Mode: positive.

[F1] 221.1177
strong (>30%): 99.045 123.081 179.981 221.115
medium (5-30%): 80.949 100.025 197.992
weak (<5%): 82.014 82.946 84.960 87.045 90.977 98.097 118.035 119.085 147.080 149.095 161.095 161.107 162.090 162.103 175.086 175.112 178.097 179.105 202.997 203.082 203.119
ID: Low-mass fragments fit 99.045 C5H7O2+. Formula: undetermined. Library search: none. RT 0.7 min.

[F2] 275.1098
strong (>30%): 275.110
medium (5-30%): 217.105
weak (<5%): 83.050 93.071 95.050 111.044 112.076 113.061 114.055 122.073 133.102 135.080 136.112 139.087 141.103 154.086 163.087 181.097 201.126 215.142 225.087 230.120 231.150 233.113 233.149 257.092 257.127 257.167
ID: Low-mass fragments fit 163.087 C9H11N2O+, 139.087 C7H11N2O+, 111.044 C6H7O2+, 95.050 C6H7O+, 93.071 C7H9+, 83.050 C5H7O+. Formula: undetermined. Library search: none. RT 1.5 min.

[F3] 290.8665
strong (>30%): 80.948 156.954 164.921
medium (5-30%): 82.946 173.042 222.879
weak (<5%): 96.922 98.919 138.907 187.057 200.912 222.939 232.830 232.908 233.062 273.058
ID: Likely inorganic or metal-containing ion. (p = 0.80). RT 0.6 min.

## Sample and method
Source given for the study: environmental samples
Mass spectrometer: Q Exactive
Sample: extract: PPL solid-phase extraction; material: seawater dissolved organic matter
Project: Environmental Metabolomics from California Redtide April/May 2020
